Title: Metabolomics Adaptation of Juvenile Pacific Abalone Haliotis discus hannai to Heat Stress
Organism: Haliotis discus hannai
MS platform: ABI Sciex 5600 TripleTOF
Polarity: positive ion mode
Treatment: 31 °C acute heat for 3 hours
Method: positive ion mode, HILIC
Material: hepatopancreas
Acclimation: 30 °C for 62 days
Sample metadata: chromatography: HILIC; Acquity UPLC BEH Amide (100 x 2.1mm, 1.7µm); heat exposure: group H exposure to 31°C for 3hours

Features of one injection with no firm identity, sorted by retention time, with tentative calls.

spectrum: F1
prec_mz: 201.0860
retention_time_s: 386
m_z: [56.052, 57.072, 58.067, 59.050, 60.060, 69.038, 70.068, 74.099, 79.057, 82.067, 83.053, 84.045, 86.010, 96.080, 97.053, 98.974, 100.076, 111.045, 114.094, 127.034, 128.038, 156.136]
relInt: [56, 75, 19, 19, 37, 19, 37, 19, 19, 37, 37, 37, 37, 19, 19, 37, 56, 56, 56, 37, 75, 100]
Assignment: Ion formula probably C8H13N2O4+. This spectrum alone may not be enough to confirm it. Much of the strong signal is not assigned to this ion.

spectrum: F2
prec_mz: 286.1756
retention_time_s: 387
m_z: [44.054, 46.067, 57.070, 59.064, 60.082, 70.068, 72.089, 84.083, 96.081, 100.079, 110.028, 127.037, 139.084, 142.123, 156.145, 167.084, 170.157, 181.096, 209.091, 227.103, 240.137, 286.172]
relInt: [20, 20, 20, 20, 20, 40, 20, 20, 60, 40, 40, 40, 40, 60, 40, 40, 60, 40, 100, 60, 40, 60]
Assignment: Neutral losses: C2H6O to 240.137, C3H9N to 227.103. Fragments with one fitting formula: 84.083 C5H10N+, 60.082 C3H10N+, 57.070 C4H9+. Often a marker: 84.083 (lysine or pipecolate immonium); isomers are possible.

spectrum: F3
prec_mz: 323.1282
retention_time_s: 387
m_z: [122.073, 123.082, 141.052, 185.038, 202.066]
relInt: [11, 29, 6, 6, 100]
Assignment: Candidate ion formulas, none certain: C11H24N4O3PS+, score 0.16.

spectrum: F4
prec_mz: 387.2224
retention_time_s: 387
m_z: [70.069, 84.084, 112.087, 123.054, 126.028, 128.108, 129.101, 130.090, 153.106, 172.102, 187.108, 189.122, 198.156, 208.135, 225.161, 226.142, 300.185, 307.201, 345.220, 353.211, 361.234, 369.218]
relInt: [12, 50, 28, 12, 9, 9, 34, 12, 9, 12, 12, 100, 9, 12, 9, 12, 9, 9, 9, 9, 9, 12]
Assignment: Neutral losses: H2O to 369.218.

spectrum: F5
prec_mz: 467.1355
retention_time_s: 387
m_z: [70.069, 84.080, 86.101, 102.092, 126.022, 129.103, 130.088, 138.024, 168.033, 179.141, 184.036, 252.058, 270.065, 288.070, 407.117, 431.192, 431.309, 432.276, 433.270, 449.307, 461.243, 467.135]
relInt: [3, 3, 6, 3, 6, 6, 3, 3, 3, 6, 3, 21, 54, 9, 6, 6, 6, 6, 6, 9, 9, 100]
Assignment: Neutral losses: C2H4O2 to 407.117. Fragments with one fitting formula: 84.080 C5H10N+.

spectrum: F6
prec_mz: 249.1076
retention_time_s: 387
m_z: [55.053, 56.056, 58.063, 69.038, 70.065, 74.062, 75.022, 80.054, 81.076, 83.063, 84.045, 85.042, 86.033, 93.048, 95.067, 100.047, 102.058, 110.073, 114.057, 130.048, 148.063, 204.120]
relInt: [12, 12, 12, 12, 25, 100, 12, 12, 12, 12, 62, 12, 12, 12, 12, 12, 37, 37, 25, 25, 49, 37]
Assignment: Fragments with one fitting formula: 114.057 C5H8NO2+, 85.042 C3H5N2O+, 84.045 C4H6NO+, 70.065 C4H8N+, 55.053 C4H7+. Often a marker: 84.045 (glutamate or glutamine fragment), 70.065 (proline immonium); isomers are possible.

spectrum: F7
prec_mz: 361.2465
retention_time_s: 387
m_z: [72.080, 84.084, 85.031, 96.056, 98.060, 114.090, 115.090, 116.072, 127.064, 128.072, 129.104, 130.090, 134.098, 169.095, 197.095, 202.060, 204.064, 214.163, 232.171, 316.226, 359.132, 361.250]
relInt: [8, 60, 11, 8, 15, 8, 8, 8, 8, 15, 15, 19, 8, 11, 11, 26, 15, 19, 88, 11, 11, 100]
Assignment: Neutral losses: CH3NO to 316.226. Fragments with one fitting formula: 134.098 C9H12N+, 129.104 C6H13N2O+, 116.072 C5H10NO2+, 72.080 C4H10N+.

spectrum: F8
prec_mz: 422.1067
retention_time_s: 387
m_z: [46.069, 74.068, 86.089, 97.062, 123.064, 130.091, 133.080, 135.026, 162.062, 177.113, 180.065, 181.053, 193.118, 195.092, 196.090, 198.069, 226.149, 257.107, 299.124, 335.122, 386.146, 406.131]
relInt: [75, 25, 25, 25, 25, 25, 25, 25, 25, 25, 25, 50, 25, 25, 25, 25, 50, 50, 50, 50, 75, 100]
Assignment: No confident match or formula.

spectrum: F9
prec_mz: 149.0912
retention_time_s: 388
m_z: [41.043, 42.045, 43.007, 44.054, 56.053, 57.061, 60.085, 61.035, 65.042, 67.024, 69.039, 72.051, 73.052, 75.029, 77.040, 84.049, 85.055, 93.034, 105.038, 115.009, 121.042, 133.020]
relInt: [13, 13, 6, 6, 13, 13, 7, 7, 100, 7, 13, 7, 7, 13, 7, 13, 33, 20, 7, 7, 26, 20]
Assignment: No annotation.

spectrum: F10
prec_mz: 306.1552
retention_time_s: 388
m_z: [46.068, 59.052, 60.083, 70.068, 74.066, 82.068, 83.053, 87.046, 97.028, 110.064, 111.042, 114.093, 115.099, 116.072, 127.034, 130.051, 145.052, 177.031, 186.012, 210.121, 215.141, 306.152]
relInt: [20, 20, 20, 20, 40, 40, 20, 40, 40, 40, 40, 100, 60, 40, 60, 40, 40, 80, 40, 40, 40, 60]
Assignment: Fragments with one fitting formula: 116.072 C5H10NO2+.

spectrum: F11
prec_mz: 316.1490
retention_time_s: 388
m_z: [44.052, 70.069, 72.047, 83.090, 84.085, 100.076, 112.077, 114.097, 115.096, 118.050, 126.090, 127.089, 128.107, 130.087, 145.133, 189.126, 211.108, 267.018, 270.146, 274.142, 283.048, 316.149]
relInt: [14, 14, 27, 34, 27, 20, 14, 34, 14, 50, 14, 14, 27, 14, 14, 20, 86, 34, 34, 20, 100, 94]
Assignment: Neutral losses: C2H2O to 274.142, CH2O2 to 270.146. Fragments with one fitting formula: 118.050 C4H8NO3+.
